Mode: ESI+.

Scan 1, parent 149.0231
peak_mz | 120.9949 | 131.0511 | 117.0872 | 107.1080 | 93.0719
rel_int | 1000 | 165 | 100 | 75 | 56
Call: Ion formula probably C8H5O3+. This scan alone may not settle the call. Much of the strong signal is not assigned to this ion. Eluted at 74 s.

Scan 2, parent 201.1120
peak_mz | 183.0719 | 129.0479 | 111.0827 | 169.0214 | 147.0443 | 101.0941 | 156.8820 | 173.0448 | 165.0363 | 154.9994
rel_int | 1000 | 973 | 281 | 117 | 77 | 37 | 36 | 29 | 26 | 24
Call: Ion formula probably C10H17O4+. This scan alone may not settle the call. Much of the strong signal is not assigned to this ion. Eluted at 74 s.

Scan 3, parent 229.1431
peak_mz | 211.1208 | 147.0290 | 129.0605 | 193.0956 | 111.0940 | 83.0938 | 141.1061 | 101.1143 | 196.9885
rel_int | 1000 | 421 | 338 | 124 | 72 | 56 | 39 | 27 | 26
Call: Ion formula probably C12H21O4+. This scan alone may not settle the call. Much of the strong signal is not assigned to this ion. Eluted at 75 s.

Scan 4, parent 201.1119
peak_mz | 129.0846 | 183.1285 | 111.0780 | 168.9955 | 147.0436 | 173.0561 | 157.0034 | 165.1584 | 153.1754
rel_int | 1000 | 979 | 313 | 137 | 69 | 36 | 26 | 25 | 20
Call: Ion formula probably C10H17O4+. This scan alone may not settle the call. Much of the strong signal is not assigned to this ion. Eluted at 75 s.

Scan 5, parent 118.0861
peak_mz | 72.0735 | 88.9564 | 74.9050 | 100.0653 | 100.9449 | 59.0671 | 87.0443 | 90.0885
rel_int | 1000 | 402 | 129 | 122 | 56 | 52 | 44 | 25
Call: Ion formula probably C5H12NO2+. Much of the strong signal is not assigned to this ion. Eluted at 75 s.

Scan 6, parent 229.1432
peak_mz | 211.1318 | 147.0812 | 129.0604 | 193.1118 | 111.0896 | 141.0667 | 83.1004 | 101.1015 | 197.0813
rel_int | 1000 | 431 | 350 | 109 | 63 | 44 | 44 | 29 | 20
ion | C12H19O3+ (loss of H2O) | C10H11O+ (loss of C2H10O3) | - | - | - | - | - | - | -
Call: Likely formula C12H20O4 ([M+H]+, ion C12H21O4+). Eluted at 76 s.

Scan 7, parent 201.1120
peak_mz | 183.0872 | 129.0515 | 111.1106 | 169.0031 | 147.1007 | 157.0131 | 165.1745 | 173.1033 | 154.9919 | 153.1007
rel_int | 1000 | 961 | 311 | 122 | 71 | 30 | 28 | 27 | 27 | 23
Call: Ion formula probably C10H17O4+. This scan alone may not settle the call. Much of the strong signal is not assigned to this ion. Eluted at 76 s.

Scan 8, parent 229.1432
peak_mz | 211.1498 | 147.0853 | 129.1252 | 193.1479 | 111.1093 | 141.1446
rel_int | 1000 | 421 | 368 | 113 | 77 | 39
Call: Ion formula probably C12H21O4+. This scan alone may not settle the call. Much of the strong signal is not assigned to this ion. Eluted at 77 s.

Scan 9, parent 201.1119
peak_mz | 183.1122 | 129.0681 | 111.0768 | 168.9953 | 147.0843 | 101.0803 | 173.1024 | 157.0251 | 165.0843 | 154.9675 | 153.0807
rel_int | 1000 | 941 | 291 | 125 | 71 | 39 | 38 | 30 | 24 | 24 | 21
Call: Ion formula probably C10H17O4+. This scan alone may not settle the call. Much of the strong signal is not assigned to this ion. Eluted at 77 s.

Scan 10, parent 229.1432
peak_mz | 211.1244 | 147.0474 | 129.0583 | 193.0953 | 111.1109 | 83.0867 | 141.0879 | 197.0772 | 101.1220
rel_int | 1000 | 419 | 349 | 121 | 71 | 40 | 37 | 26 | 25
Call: Ion formula probably C12H21O4+. This scan alone may not settle the call. Much of the strong signal is not assigned to this ion. Eluted at 78 s.

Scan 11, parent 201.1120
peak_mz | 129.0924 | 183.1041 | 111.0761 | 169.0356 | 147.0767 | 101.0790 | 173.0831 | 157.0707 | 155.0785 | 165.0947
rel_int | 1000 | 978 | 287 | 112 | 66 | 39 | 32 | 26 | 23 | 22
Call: Ion formula probably C10H17O4+. This scan alone may not settle the call. Eluted at 79 s.

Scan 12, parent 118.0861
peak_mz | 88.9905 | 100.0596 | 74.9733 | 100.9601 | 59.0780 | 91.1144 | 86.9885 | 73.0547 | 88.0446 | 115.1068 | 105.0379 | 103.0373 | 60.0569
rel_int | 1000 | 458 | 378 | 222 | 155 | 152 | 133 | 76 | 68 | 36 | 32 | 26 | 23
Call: Ion formula probably C5H12NO2+. Much of the strong signal is not assigned to this ion. Eluted at 79 s.

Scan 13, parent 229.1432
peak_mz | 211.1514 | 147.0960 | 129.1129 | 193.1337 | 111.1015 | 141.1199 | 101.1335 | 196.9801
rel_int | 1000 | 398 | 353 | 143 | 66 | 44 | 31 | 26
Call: Ion formula probably C12H21O4+. This scan alone may not settle the call. Much of the strong signal is not assigned to this ion. Eluted at 79 s.

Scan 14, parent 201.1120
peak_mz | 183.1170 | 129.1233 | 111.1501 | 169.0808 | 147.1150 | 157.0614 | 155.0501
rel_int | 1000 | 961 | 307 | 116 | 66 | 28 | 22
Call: Ion formula probably C10H17O4+. This scan alone may not settle the call. Much of the strong signal is not assigned to this ion. Eluted at 80 s.

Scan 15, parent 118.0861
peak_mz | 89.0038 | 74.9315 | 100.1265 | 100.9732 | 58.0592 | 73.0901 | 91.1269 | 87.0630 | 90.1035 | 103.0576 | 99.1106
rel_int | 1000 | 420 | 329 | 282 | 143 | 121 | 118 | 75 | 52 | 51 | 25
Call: Ion formula probably C5H12NO2+. This scan alone may not settle the call. Much of the strong signal is not assigned to this ion. Eluted at 80 s.

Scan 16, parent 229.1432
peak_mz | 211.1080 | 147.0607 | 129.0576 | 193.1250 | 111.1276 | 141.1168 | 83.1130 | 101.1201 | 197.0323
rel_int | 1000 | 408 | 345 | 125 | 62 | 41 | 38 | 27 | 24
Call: The ion is C12H21O4+. This scan alone may not settle the call. Much of the strong signal is not assigned to this ion. Eluted at 81 s.

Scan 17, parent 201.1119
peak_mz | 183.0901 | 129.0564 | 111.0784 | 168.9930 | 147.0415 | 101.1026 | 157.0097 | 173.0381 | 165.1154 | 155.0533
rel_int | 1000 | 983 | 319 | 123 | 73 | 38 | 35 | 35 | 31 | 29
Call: Ion formula probably C10H17O4+. This scan alone may not settle the call. Much of the strong signal is not assigned to this ion. Eluted at 81 s.

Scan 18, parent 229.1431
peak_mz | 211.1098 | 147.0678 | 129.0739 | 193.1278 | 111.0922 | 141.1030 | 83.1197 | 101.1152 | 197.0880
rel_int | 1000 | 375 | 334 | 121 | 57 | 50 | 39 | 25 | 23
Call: Ion formula probably C12H21O4+. This scan alone may not settle the call. Much of the strong signal is not assigned to this ion. Eluted at 82 s.

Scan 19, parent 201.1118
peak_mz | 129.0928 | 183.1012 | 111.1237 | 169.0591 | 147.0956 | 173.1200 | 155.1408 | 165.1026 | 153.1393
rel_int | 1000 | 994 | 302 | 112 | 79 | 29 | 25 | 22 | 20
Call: Ion formula probably C10H17O4+. This scan alone may not settle the call. Much of the strong signal is not assigned to this ion. Eluted at 82 s.

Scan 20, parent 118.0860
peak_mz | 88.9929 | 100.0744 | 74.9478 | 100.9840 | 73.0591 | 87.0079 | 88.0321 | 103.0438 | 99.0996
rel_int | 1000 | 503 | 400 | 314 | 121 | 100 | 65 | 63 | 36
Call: Ion formula probably C5H12NO2+. Much of the strong signal is not assigned to this ion. Eluted at 82 s.

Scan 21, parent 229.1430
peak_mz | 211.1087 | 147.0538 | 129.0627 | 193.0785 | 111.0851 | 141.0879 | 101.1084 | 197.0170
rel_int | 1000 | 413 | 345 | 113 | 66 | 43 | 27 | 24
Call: The ion is C12H21O4+. This scan alone may not settle the call. Much of the strong signal is not assigned to this ion. Eluted at 83 s.

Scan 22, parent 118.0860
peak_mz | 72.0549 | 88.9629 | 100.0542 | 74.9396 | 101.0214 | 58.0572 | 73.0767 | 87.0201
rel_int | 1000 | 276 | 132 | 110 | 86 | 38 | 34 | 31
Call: Ion formula probably C5H12NO2+. Much of the strong signal is not assigned to this ion. Eluted at 84 s.

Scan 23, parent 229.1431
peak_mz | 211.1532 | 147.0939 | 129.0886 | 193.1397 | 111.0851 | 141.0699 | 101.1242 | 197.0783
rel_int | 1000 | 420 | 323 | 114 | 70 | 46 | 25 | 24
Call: Ion formula probably C12H21O4+. This scan alone may not settle the call. Much of the strong signal is not assigned to this ion. Eluted at 85 s.

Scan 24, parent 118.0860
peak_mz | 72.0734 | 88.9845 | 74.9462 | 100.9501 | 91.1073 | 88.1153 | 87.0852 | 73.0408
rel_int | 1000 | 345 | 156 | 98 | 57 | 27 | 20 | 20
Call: Ion formula probably C5H12NO2+. This scan alone may not settle the call. Much of the strong signal is not assigned to this ion. Eluted at 85 s.

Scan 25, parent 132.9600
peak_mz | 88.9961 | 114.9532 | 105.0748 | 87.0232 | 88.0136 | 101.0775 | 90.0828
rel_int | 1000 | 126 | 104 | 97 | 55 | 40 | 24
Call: Reads as inorganic or metal-containing ion. This scan alone may not settle the call. Eluted at 86 s.

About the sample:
Species: Homo sapiens
MS platform: LTQ Orbitrap Velos (Thermo Scientific)
This injection: material: maternal plasma
Dataset: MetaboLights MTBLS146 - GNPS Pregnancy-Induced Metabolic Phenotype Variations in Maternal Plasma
